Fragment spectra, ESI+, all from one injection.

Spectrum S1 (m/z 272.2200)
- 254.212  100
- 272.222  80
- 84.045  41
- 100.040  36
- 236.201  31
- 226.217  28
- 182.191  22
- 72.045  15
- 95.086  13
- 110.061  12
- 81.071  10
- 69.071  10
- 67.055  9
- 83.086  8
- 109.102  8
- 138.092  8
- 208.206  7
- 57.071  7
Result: Low-mass fragments fit 72.045 C3H6NO+, 69.071 C5H9+, 67.055 C5H7+, 57.071 C4H9+. No confident formula. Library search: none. Observed at 61.6 min.

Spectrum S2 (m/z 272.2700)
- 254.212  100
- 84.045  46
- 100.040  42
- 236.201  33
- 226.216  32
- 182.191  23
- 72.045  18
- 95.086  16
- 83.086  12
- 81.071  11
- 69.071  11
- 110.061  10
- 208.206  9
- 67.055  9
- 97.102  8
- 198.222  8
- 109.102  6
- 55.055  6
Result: Low-mass fragments fit 97.102 C7H13+, 83.086 C6H11+, 72.045 C3H6NO+, 69.071 C5H9+, 67.055 C5H7+, 55.055 C4H7+. No confident formula. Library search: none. Observed at 61.6 min.

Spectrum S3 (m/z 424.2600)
- 406.249  100 C25H32N3O2+ loss of H2O
- 392.235  80 C24H30N3O2+ loss of CH4O
- 424.260  73 precursor
- 316.190  8 C19H26NO3+
- 378.256  7 C24H32N3O+ loss of CH2O2
- 328.776  6
- 354.057  6
- 90.890  6
- 233.142  6
- 72.082  5
- 50.896  4
Result: [M+H]+ of C25H33N3O3; probably COC1=CC(c2ccc[nH]2)=NC1=Cc1ccc(CCCCCCCCCCC(=O)O)[nH]1 or a near isomer. (p = 0.71). Observed at 61.6 min.
Ranked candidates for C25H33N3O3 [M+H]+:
  COC1=CC(c2ccc[nH]2)=NC1=Cc1ccc(CCCCCCCCCCC(=O)O)[nH]1: 71%
  other: 29%

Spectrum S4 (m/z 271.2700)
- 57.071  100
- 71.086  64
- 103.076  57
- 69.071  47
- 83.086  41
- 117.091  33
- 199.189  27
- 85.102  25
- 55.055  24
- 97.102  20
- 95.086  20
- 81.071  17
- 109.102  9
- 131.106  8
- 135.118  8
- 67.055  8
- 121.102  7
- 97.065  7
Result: Low-mass fragments fit 71.086 C5H11+, 69.071 C5H9+, 67.055 C5H7+. No confident formula. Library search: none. Observed at 61.6 min.

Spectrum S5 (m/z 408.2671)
- 408.265  100 precursor
- 161.071  29 C9H9N2O+
- 376.239  17 C24H30N3O+ loss of CH4O
- 393.241  5 C24H31N3O2+•
- 391.239  3 C25H31N2O2+ loss of NH3
- 204.982  3
- 393.192  3
- 289.685  3
- 145.864  2
- 228.808  2
- 64.940  2
- 80.915  2
- 58.979  2
Result: Likely formula C25H33N3O2 ([M+H]+, ion C25H34N3O2+). This scan alone may not settle the call. (p = 0.71). Observed at 61.7 min.
Ranked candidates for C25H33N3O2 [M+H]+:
  Premarineosin A, COC1=CC(c2ccc[nH]2)=NC12OC(C)CC1CCCCCCCc3ccc([nH]3)C12: 27%
  COC1=CC(c2ccc[nH]2)=NC1=Cc1ccc(CCCCCCCCCC(C)=O)[nH]1: 5%
  other: 68%

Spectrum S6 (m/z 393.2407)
- 259.169  100 C17H23O2+
- 277.180  29 C17H25O3+
- 276.197  16 C17H26NO2+
- 376.213  12 C21H30NO5+ loss of NH3
- 203.107  8 C13H15O2+
- 231.175  4
- 217.160  4
Result: Tentative composition C21H33N2O5+. (p = 0.76). Observed at 61.9 min.

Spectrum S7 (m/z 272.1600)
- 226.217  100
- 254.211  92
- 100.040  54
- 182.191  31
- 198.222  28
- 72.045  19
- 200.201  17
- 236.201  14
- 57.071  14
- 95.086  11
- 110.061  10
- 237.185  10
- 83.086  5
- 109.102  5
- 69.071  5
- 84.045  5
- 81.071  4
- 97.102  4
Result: Low-mass fragments fit 110.061 C6H8NO+, 109.102 C8H13+, 100.040 C4H6NO2+, 95.086 C7H11+, 83.086 C6H11+, 72.045 C3H6NO+, 69.071 C5H9+, 57.071 C4H9+. No confident formula. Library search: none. Observed at 62.3 min.

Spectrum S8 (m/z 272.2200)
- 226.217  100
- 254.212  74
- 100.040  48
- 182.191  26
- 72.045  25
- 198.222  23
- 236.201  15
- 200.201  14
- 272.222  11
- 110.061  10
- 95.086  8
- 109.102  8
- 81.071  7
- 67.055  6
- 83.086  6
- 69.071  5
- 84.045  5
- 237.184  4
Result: Low-mass fragments fit 72.045 C3H6NO+, 69.071 C5H9+, 67.055 C5H7+. No confident formula. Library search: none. Observed at 62.3 min.

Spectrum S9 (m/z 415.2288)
- 234.185  100 C15H24NO+
- 252.196  39 C15H26NO2+
- 189.163  19 C14H21+
- 206.190  17 C14H24N+
- 235.169  13 C15H23O2+
- 108.045  13 C6H6NO+
- 110.060  12 C6H8NO+
- 136.076  10 C8H10NO+
- 98.061  10 C5H8NO+
- 138.091  9 C8H12NO+
- 217.159  9 C15H21O+
- 309.200  9 C17H29N2OS+
- 266.158  8 C15H24NOS+
- 207.175  7 C14H23O+
- 369.159  7
- 351.147  6
- 82.030  4
- 284.169  3
Result: Tentative composition C20H35N2O5S+. (p = 0.71). Observed at 62.6 min.

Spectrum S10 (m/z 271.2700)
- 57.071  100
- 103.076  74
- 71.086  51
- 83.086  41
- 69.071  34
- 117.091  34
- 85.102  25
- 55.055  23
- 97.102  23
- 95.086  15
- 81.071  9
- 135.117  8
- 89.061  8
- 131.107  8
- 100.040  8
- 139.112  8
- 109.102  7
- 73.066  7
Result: Low-mass fragments fit 71.086 C5H11+, 69.071 C5H9+, 57.071 C4H9+. No confident formula. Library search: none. Observed at 62.6 min.

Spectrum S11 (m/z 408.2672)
- 408.266  100 precursor
- 376.240  28 C24H30N3O+ loss of CH4O
- 161.071  24 C9H9N2O+
- 393.242  5 C24H31N3O2+•
- 391.238  4 C25H31N2O2+ loss of NH3
- 284.332  3
- 176.085  3
- 231.123  3
- 108.137  3
- 87.884  3
- 92.891  3
- 74.945  3
- 64.964  3
- 56.017  2
Result: Likely formula C25H33N3O2 ([M+H]+, ion C25H34N3O2+). This scan alone may not settle the call. (p = 0.71). Observed at 62.7 min.
Ranked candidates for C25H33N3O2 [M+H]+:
  Premarineosin A, COC1=CC(c2ccc[nH]2)=NC12OC(C)CC1CCCCCCCc3ccc([nH]3)C12: 27%
  COC1=CC(c2ccc[nH]2)=NC1=Cc1ccc(CCCCCCCCCC(C)=O)[nH]1: 5%
  other: 68%

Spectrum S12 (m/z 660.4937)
- 59.050  100 C3H7O+
- 117.092  25 C6H13O2+
- 103.076  11 C5H11O2+
- 475.517  6
- 459.438  6
- 65.032  5
- 57.034  5 C3H5O+
- 436.209  5
- 115.076  5 C6H11O2+
- 116.971  5
- 64.998  4
Result: Tentative composition C32H70NO12+. (p = 0.66). Observed at 62.9 min.
Ranked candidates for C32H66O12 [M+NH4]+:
  CC(O)COC(C)COC(C)COC(C)COC(C)COC(C)COC(C)COC(C)COC(C)COC(C)COCCO (in silico): 10%
  CCOCC(O)COC(C)COC(C)COC(C)COC(C)COC(C)COC(C)COC(C)COC(C)COC(C)CO: 8%
  CC(CO)OCC(C)OCC(C)OCC(C)OCC(C)OCC(C)OCC(C)OCC(C)OCC(C)OCC(C)OCCO (in silico): 4%
  other: 78%

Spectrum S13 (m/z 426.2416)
- 161.071  100 C9H9N2O+
- 205.061  55 C10H9N2O3+
- 187.050  54 C10H7N2O2+
- 163.050  25 C8H7N2O2+
- 248.201  22 C16H26NO+
- 177.066  22 C9H9N2O2+
- 222.185  14 C14H24NO+
- 135.055  12 C7H7N2O+
- 192.139  5 C12H18NO+
- 394.249  5
- 362.019  4
- 204.076  4
- 160.016  4
- 81.065  3
- 63.005  3
Result: Likely formula C24H31N3O4 ([M+H]+, ion C24H32N3O4+). (p = 0.76). Observed at 62.9 min.

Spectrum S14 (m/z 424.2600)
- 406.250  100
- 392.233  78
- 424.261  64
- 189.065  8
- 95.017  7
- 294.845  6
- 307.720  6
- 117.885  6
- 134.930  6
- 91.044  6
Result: Neutral losses: CH4O to 392.233. Tentative formulas, best first: C25H34N3O3+, score 0.24. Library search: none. Observed at 63.1 min.

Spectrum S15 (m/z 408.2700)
- 408.266  100 precursor
- 161.071  30 C9H9N2O+
- 376.236  20
- 391.236  4
- 186.048  3
- 155.195  3
- 112.089  3
Result: Likely formula C25H33N3O2 ([M+H]+, ion C25H34N3O2+). (p = 0.74). Observed at 63.3 min.
Ranked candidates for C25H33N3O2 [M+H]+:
  Premarineosin A, COC1=CC(c2ccc[nH]2)=NC12OC(C)CC1CCCCCCCc3ccc([nH]3)C12: 20%
  COC1=CC(c2ccc[nH]2)=NC1=Cc1ccc(CCCCCCCCCC(C)=O)[nH]1: 6%
  CCCCC1CCCCC(O)Cc2cc1c(C=C1N=C(c3ccc[nH]3)C=C1OC)[nH]2 (in silico): 3%
  other: 71%

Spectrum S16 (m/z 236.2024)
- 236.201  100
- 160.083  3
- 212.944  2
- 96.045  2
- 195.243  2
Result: Tentative composition C15H26NO+. Observed at 63.5 min.

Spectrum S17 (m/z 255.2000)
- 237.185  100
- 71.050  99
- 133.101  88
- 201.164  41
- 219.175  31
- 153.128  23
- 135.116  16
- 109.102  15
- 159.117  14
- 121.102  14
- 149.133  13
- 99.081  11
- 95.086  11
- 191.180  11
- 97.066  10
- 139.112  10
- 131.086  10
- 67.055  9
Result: No confident formula. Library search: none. Observed at 63.7 min.

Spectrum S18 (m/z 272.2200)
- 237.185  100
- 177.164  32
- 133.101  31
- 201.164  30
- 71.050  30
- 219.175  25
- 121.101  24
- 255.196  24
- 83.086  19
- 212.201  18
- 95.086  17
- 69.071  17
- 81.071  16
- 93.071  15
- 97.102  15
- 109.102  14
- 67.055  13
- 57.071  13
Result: Low-mass fragments fit 71.050 C4H7O+, 69.071 C5H9+, 67.055 C5H7+, 57.071 C4H9+. No confident formula. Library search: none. Observed at 63.7 min.

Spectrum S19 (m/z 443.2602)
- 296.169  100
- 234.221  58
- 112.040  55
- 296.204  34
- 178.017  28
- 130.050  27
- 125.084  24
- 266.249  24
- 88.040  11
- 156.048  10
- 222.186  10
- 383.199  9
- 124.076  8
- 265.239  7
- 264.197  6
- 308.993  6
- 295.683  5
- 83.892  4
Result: Low-mass fragments fit 130.050 C5H8NO3+, 124.076 C7H10NO+, 112.040 C5H6NO2+, 88.040 C3H6NO2+. Tentative formulas, best first: C22H39N2O5S+, score 0.38. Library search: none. Observed at 63.8 min.

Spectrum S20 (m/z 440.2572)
- 440.255  100 precursor
- 408.231  41 C24H30N3O3+ loss of CH4O
- 380.233  29 C23H30N3O2+ loss of C2H4O2
- 162.079  11 C9H10N2O+•
- 422.244  8 C25H32N3O3+ loss of H2O
- 75.894  5
- 370.817  5
- 354.368  5
- 271.757  5
Result: Tentative composition C25H34N3O4+. (p = 0.75). Observed at 64.0 min.
Ranked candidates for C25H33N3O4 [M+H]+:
  Rubrumline B, C=CC(C)(C)c1[nH]c2ccc(CC(O)C(C)(C)OC)cc2c1C=C1NC(=O)C(C)NC1=O: 10%
  Rubrumazine A, C=CC(C)(C)c1[nH]c2c(CC(O)C(C)(C)OC)cccc2c1C=C1NC(=O)C(C)NC1=O: 4%
  other: 86%

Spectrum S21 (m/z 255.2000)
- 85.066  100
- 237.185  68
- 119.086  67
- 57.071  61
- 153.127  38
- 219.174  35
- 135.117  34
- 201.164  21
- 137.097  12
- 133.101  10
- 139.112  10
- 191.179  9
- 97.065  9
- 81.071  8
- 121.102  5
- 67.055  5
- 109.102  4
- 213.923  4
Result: No confident formula. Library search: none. Observed at 64.3 min.

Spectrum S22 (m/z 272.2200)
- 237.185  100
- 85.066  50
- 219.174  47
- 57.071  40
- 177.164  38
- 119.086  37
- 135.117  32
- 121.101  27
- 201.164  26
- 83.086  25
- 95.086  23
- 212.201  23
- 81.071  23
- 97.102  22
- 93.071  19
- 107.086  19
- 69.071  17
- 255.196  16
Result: Low-mass fragments fit 69.071 C5H9+, 57.071 C4H9+. No confident formula. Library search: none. Observed at 64.4 min.

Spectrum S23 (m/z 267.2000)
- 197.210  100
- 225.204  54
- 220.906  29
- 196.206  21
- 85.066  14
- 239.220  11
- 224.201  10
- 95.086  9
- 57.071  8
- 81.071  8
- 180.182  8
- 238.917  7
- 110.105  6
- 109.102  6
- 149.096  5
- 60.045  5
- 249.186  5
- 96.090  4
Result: Low-mass fragments fit 60.045 C2H6NO+. No confident formula. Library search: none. Observed at 64.4 min.

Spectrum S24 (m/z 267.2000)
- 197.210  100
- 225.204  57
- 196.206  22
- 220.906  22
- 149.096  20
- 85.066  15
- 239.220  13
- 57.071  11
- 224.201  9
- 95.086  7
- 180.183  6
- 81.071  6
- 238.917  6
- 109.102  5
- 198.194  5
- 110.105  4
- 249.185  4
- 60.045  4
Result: Low-mass fragments fit 57.071 C4H9+. No confident formula. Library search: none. Observed at 64.9 min.

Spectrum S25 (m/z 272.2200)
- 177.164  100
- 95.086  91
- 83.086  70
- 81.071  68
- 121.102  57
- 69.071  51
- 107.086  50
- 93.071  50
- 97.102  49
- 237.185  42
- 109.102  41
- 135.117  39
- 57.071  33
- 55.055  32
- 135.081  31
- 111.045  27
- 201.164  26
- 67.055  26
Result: Low-mass fragments fit 69.071 C5H9+, 67.055 C5H7+, 57.071 C4H9+. No confident formula. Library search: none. Observed at 65.2 min.

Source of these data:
Source: Streptomyces coelicolor
Acquired on: Diones UltiMate 3000
Preparation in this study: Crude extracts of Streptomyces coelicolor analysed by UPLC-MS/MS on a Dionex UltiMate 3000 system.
Project: Streptomyces data August 2019
